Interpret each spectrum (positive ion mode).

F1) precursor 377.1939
71.0496=2.4% = C4H7O+
81.0701=1.9% = C6H9+
83.0860=1.2% = C6H11+
93.0699=1.6% = C7H9+
95.0489=1.4% = C6H7O+
95.0856=2.2% = C7H11+
99.0441=2.3% = C5H7O2+
105.0693=1.4% = C8H9+
107.0855=1.7% = C8H11+
119.0858=1.4% = C9H11+
121.1011=2.0% = C9H13+
123.0800=1.9% = C8H11O+
125.0606=1.3% = C7H9O2+
125.0961=2.9% = C8H13O+
127.1123=1.7% = C8H15O+
135.0807=1.6% = C9H11O+
147.1172=1.4% = C11H15+
149.0964=1.6% = C10H13O+
157.1029=1.2%
159.1176=1.6% = C12H15+
163.1121=1.8% = C11H15O+
165.1272=1.3% = C11H17O+
261.1104=18.4% = C13H18NaO4+
341.2117=1.4%
359.1844=1.3% = C19H28NaO5+ loss of H2O
359.2227=1.9%
359.2656=1.7%
377.1937=100.0% = precursor
Call: Ion formula probably C19H30NaO6+. Confidence 0.69. RT = 3.9 min

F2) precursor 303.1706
124.0759=7.9% = C7H10NO+
148.0759=5.3% = C9H10NO+
166.0865=12.9% = C9H12NO2+
174.0912=1.8%
180.1022=16.8% = C10H14NO2+
215.1191=2.4%
226.1237=2.2%
228.1261=2.6%
230.1416=5.0%
243.1497=85.6% = C15H19N2O+ loss of C2H4O2
267.1495=2.5%
285.1599=4.6% = C17H21N2O2+ loss of H2O
303.1708=100.0% = precursor
Call: [M+H]+ of C17H22N2O3; a weak lead is CCC1=C(C)C(=O)NC1=Cc1[nH]c(C)c(CCC(=O)O)c1C or something close to it. Class: Tetrapyrroles and derivatives. Confidence 0.52. RT = 3.9 min.
Candidates for C17H22N2O3 [M+H]+, with the chance of each: CCC1=C(C)C(=O)NC1=Cc1[nH]c(C)c(CCC(=O)O)c1C (29%); CCC1=C(CC)C(=Cc2[nH]cc(CCC(=O)O)c2C)NC1=O (5%); CCC1=C(C)C(=O)NC1=Cc1cc(C)c(CCCC(=O)O)[nH]1 (4%); something else (62%)

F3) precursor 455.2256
67.0547=0.6%
76.0396=0.6%
81.0700=0.6%
83.0857=1.3% = C6H11+
95.0856=0.8%
97.1014=3.0% = C7H13+
107.0856=1.2% = C8H11+
109.1013=0.8%
111.0805=0.5%
119.0857=0.6%
125.0964=4.9% = C8H13O+
135.0805=0.5%
143.1072=0.6%
147.0445=1.1% = C9H7O2+
147.1171=0.5%
149.0599=0.6%
153.0912=0.7%
165.0915=0.6%
171.1020=1.2% = C9H15O3+
189.1124=5.3% = C9H17O4+
191.1797=1.0% = C14H23+
211.0945=21.4% = C9H16NaO4+
245.1384=4.6% = C12H21O5+
267.1208=15.2% = C12H20NaO5+
409.2584=0.5%
437.2155=0.6%
455.2256=100.0% = precursor
Call: Ion formula probably C21H36NaO9+. RT = 4.0 min

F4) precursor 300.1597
69.0703=21.5% = C5H9+
84.0811=11.7% = C5H10N+
86.0967=24.0% = C5H12N+
112.0759=83.4% = C6H10NO+
131.0492=9.3% = C9H7O+
138.0918=4.1% = C8H12NO+
141.0701=17.8% = C11H9+
149.0600=9.7% = C9H9O2+
152.1072=4.2% = C9H14NO+
164.1074=7.8% = C10H14NO+
169.0651=64.7% = C12H9O+
173.0600=11.3% = C11H9O2+
187.0757=25.2% = C12H11O2+
197.0600=25.1% = C13H9O2+
215.0706=100.0% = C13H11O3+ loss of C5H11N
259.0943=2.6%
300.1611=45.2% = precursor
Call: Tentatively O=C(C=CC=CC=Cc1ccc(O)c(O)c1)N1CCCCC1 (C18H21NO3, [M+H]+). Confidence 0.56. RT = 4.0 min.
Candidates for C18H21NO3 [M+H]+, with the chance of each: O=C(C=CC=CC=Cc1ccc(O)c(O)c1)N1CCCCC1 (56%); something else (44%)

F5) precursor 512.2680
76.0397=100.0% = C2H6NO2+
81.0701=11.6% = C6H9+
85.0650=18.3% = C5H9O+
93.0700=4.2% = C7H9+
95.0858=7.8% = C7H11+
107.0858=6.7% = C8H11+
109.1013=5.0% = C8H13+
119.0857=4.7% = C9H11+
121.1014=7.0% = C9H13+
133.1014=13.8% = C10H13+
135.1168=7.2% = C10H15+
145.1013=11.2% = C11H13+
147.1170=9.0% = C11H15+
149.1332=6.3% = C11H17+
157.1013=8.3% = C12H13+
159.1172=11.2% = C12H15+
161.1327=8.9% = C12H17+
175.1486=4.3% = C13H19+
185.1337=5.1% = C14H17+
187.1483=4.6% = C14H19+
199.1488=4.8% = C15H19+
201.1640=6.4% = C15H21+
211.1479=5.4% = C16H19+
213.1649=6.0% = C16H21+
311.2744=5.4% = C23H35+
321.2582=20.8% = C24H33+
339.2686=17.6% = C24H35O+
414.3012=6.6% = C26H40NO3+ loss of H2O4S
Call: C26H42NO7S+; most likely C26H41NO7S as [M+H]+. No structure assigned. Class: Steroids and steroid derivatives. Confidence 0.72. RT = 4.0 min.
Candidates, with the chance of each: CC(CCC(=O)NCC(=O)O)C1CCC2C3CC=C4CC(OS(=O)(=O)O)CCC4(C)C3CCC12C as [M+H]+ (27%); CC(CCC(=O)NCC(=O)O)C1CCC2C3C(O)CC4CC(OS(=O)(=O)O)CCC4(C)C3CCC12C as [M+H-H2O]+ (5%); something else (68%)

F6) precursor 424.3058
93.0702=2.5%
95.0857=5.6% = C7H11+
121.1012=2.7%
143.0856=3.9%
145.1013=4.8% = C11H13+
157.1014=4.0%
159.1167=2.7%
183.1172=3.5%
185.1328=4.1% = C14H17+
197.1328=3.0%
199.1483=4.8% = C15H19+
209.1329=7.6% = C16H17+
211.1487=3.4%
225.1641=5.7% = C17H21+
227.1434=8.1% = C16H19O+
235.1487=13.2%
243.1392=3.1%
245.1541=17.4%
253.1592=15.6%
271.1698=27.0%
285.1855=6.2%
297.1850=7.2%
311.2017=4.6% = C21H27O2+
317.2271=18.9%
335.2375=50.1% = C24H31O+ loss of H11NO4
353.2483=100.0% = C24H33O2+ loss of H9NO3
371.2587=36.4% = C24H35O3+ loss of 2 H2O + NH3
389.2693=21.2% = C24H37O4+ loss of H2O + NH3
Call: Tentatively 7-Ketodeoxycholic acid, CC(CCC(=O)O)C1CCC2C3C(=O)CC4CC(O)CCC4(C)C3CC(O)C12C (C24H38O5, [M+NH4]+). Class: Steroids and steroid derivatives. Confidence 0.66. RT = 4.0 min.
Candidates for C24H38O5 [M+NH4]+, with the chance of each: 7-Ketodeoxycholic acid, CC(CCC(=O)O)C1CCC2C3C(=O)CC4CC(O)CCC4(C)C3CC(O)C12C (66%); something else (34%)

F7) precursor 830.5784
50.0647=2.1%
55.0690=2.2%
115.0754=5.0% = C6H11O2+
185.1328=2.7%
235.1482=4.5% = C18H19+
243.1386=8.5% = C16H19O2+
245.1540=10.5% = C16H21O2+
253.1601=5.7% = C18H21O+
271.1709=15.2%
285.1857=4.2% = C19H25O2+
297.1844=3.0%
307.2418=10.9% = C23H31+
317.2257=12.8%
335.2382=33.8% = C24H31O+
353.2483=100.0% = C24H33O2+
371.2592=38.7% = C24H35O3+
389.2219=5.5%
389.2693=62.3% = C24H37O4+
407.2799=46.8% = C24H39O5+
424.3069=7.1% = C24H42NO5+
475.4266=3.1%
627.8633=2.9%
Call: Tentatively 3-alpha-7-beta-12-keto, CC(CCC(=O)O)C1CCC2C3C(O)CC4CC(O)CCC4(C)C3CC(=O)C12C (C24H38O5, [2M+NH4]+). Class: Steroids and steroid derivatives. This ion alone may not settle the call. Confidence 0.65. RT = 4.0 min

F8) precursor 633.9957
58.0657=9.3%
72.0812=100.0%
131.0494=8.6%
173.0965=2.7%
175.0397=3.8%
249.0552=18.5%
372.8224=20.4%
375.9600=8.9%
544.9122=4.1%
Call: By mass alone: 72.0812 C4H10N+, 58.0657 C3H8N+. RT = 4.0 min

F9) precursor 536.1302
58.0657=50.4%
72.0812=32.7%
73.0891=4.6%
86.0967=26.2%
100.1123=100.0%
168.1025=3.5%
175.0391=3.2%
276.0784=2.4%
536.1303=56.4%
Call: Tentative formulas, best first: C26H22N3O10+, score 0.16. By mass alone: 100.1123 C6H14N+, 86.0967 C5H12N+, 72.0812 C4H10N+, 58.0657 C3H8N+. RT = 4.0 min

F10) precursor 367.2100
75.0445=2.3% = C3H7O2+
81.0340=2.6% = C5H5O+
81.0701=4.3% = C6H9+
85.0287=6.4% = C4H5O2+
93.0700=2.4% = C7H9+
95.0493=6.8% = C6H7O+
97.0282=1.8% = C5H5O2+
99.0443=7.8% = C5H7O2+
107.0857=3.2% = C8H11+
109.0287=3.3% = C6H5O2+
117.0699=3.0% = C9H9+
123.0424=2.8% = C5H8NaO2+
123.0803=2.6% = C8H11O+
125.0601=3.2% = C7H9O2+
141.0549=7.1% = C7H9O3+
145.1017=2.0% = C11H13+
155.0704=15.1% = C8H11O3+
165.0912=2.1% = C10H13O2+
195.1007=2.1%
229.0750=14.4%
237.1085=3.0%
247.0860=6.8%
267.0911=7.0%
285.1012=12.8%
293.1353=2.9%
349.2011=8.8%
349.2881=2.0%
367.2097=100.0% = precursor
Call: Ion formula probably C18H32NaO6+. A better scan would help confirm this. Confidence 0.75. RT = 4.1 min

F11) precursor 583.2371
79.0545=9.5% = C6H7+
81.0702=11.1% = C6H9+
91.0544=12.6% = C7H7+
95.0494=48.6% = C6H7O+
105.0702=10.7% = C8H9+
109.0649=6.4% = C7H9O+
117.0701=29.9% = C9H9+
119.0855=7.3% = C9H11+
121.0652=9.7% = C8H9O+
128.0622=7.6%
129.0703=11.8% = C10H9+
131.0858=15.7% = C10H11+
141.0704=8.1% = C11H9+
143.0858=100.0% = C11H11+
147.0808=8.5% = C10H11O+
155.0856=13.4% = C12H11+
157.1016=13.0% = C12H13+
159.1174=23.2% = C12H15+
168.0937=7.1%
183.1174=21.0% = C14H15+
201.1278=61.3% = C14H17O+
223.1102=11.6% = C14H16NaO+
283.1313=18.8% = C16H20NaO3+
343.1521=23.7% = C18H24NaO5+
403.1735=36.4% = C20H28NaO7+
463.1943=45.4% = C22H32NaO9+
523.2158=69.5% = C24H36NaO11+ loss of C2H4O2
583.2371=87.1% = precursor
Call: Ion formula probably C26H40NaO13+. Confidence 0.74. RT = 4.1 min

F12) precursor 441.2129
71.0496=9.6% = C4H7O+
79.0546=16.9% = C6H7+
81.0702=29.7% = C6H9+
91.0544=17.4% = C7H7+
93.0700=11.3% = C7H9+
95.0493=81.2% = C6H7O+
95.0857=24.3% = C7H11+
105.0702=16.4% = C8H9+
107.0859=11.1% = C8H11+
109.1013=20.4% = C8H13+
117.0701=50.9% = C9H9+
119.0856=13.5% = C9H11+
121.0650=13.9% = C8H9O+
129.0700=11.0% = C10H9+
131.0859=25.9% = C10H11+
133.1015=9.6% = C10H13+
135.1168=12.4% = C10H15+
143.0858=100.0% = C11H11+
147.0812=10.9% = C10H11O+
155.0862=14.5% = C12H11+
157.1014=13.4% = C12H13+
159.1172=37.0% = C12H15+
168.0939=9.6%
183.1172=24.1% = C14H15+
191.1797=27.9% = C14H23+
201.1276=52.7% = C14H17O+
203.1804=14.6% = C15H23+
441.2119=13.8% = precursor
Call: C22H33O9+; most likely C22H32O9 as [M+H]+. No structure assigned. Confidence 0.84. RT = 4.1 min

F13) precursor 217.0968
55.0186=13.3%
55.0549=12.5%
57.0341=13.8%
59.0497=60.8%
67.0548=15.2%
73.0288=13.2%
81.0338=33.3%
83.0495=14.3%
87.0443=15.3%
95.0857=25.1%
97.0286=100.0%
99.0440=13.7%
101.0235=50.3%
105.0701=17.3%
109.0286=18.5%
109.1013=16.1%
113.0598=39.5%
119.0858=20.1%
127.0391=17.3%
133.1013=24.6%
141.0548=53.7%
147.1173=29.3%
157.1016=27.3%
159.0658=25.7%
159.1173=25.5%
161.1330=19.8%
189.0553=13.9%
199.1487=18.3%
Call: By mass alone: 159.0658 C7H11O4+, 133.1013 C10H13+, 119.0858 C9H11+, 109.1013 C8H13+, 109.0286 C6H5O2+, 105.0701 C8H9+, 97.0286 C5H5O2+, 95.0857 C7H11+, 87.0443 C4H7O2+, 83.0495 C5H7O+, 81.0338 C5H5O+, 73.0288 C3H5O2+, 67.0548 C5H7+, 59.0497 C3H7O+, 57.0341 C3H5O+, 55.0549 C4H7+. RT = 4.1 min

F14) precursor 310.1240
57.0704=2.1%
71.0132=14.9%
82.9896=4.1% = H4O3P+
100.0217=53.0% = C4H6NS+
116.0167=40.6% = C4H6NOS+
118.0323=46.1% = C4H8NOS+
166.9566=100.0% = C3H4O4PS+
184.9671=4.5%
197.9987=3.5%
223.0193=6.4% = C7H12O4PS+ loss of C5H13N
254.0607=4.1% = C8H17NO4PS+ loss of C4H8
Call: Ion formula probably C12H25NO4PS+. Confidence 0.67. RT = 4.1 min.
Candidates for C12H24NO4PS [M+H]+, with the chance of each: CCCCOP(=O)(OCCCC)SC=CC(=O)NC (in silico) (13%); something else (87%)

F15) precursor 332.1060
60.0449=5.7% = C2H6NO+
122.0040=3.0%
140.0142=83.0%
177.0290=100.0% = C4H11NaO4P+
195.0392=2.3%
201.9697=2.3%
276.0442=2.8%
332.1070=60.1% = precursor
Call: Ion formula probably C12H24NNaO4PS+. Confidence 0.52. RT = 4.1 min

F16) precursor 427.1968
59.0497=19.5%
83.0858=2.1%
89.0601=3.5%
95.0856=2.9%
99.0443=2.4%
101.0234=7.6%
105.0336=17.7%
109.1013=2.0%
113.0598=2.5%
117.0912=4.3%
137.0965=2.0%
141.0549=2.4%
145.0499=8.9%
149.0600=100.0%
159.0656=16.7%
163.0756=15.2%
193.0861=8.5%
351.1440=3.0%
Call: Tentative formulas, best first: C21H31O9+, score 0.89. If right, neutral C21H30O9, [M+H]+. Assuming C21H31O9+: fragment formulas: 193.0861 C11H13O3+, 163.0756 C10H11O2+, 159.0656 C7H11O4+, 149.0600 C9H9O2+, 145.0499 C6H9O4+, 117.0912 C6H13O2+, 105.0336 C7H5O+, 101.0234 C4H5O3+, 59.0497 C3H7O+. RT = 4.1 min

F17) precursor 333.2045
60.0450=1.4%
69.0342=1.2% = C4H5O+
81.0700=1.4% = C6H9+
93.0699=1.0% = C7H9+
97.0648=0.9% = C6H9O+
99.0441=1.0% = C5H7O2+
107.0855=1.8% = C8H11+
109.0647=1.5% = C7H9O+
109.1016=0.9% = C8H13+
119.0855=1.4% = C9H11+
119.1477=0.9%
133.1008=1.2% = C10H13+
135.0803=1.0% = C9H11O+
145.1014=1.1% = C11H13+
147.1172=1.1% = C11H15+
149.0598=1.1% = C9H9O2+
149.0961=1.4% = C10H13O+
151.0760=0.9% = C9H11O2+
161.1332=1.0% = C12H17+
163.0753=1.2% = C10H11O2+
177.0918=1.0% = C11H13O2+
195.1006=1.3%
197.0787=0.9% = C8H14NaO4+
243.0972=1.4%
297.1852=0.9%
315.1950=2.4%
315.2296=1.1%
333.2039=100.0% = precursor
Call: Ion formula probably C18H30NaO4+. Confidence 0.52. RT = 4.2 min

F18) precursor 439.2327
55.0547=3.7% = C4H7+
67.0545=3.7% = C5H7+
69.0702=5.1% = C5H9+
81.0699=4.8% = C6H9+
87.0442=4.0% = C4H7O2+
95.0490=3.8% = C6H7O+
95.0855=10.1% = C7H11+
99.0442=10.1% = C5H7O2+
101.0597=4.9% = C5H9O2+
107.0855=5.1% = C8H11+
109.1012=9.4% = C8H13+
119.0857=4.6% = C9H11+
121.1011=5.9% = C9H13+
125.0962=4.9% = C8H13O+
131.0855=4.7% = C10H11+
135.1164=5.8% = C10H15+
145.1014=3.7% = C11H13+
155.0703=8.5% = C8H11O3+
159.1165=3.3% = C12H15+
163.1115=8.1% = C11H15O+
165.0918=9.5% = C10H13O2+
173.0804=3.4% = C8H13O4+
195.0989=7.0% = C9H16NaO3+
211.0944=12.0% = C9H16NaO4+
227.1277=7.3% = C12H19O4+
251.1248=6.1%
267.1206=7.5% = C12H20NaO5+
439.2290=100.0% = precursor
Call: Ion formula probably C21H36NaO8+. A better scan would help confirm this. Confidence 0.67. RT = 4.2 min

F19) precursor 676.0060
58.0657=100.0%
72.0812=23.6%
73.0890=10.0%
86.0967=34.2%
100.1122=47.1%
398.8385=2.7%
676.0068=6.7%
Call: By mass alone: 100.1122 C6H14N+, 86.0967 C5H12N+, 72.0812 C4H10N+, 58.0657 C3H8N+. RT = 4.2 min

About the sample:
Sample origin: Homo sapiens
MS platform: Q Exactive
Sample: method: C18 reverse phase, positive ESI, Q Exactive; material: feces swab; treatment: bacteriophage therapy with antibiotics; time: day 5; extract: ethanol-water (9:1); clinical group: Staphylococcus aureus device infection
Dataset: Bacteriophage
Repository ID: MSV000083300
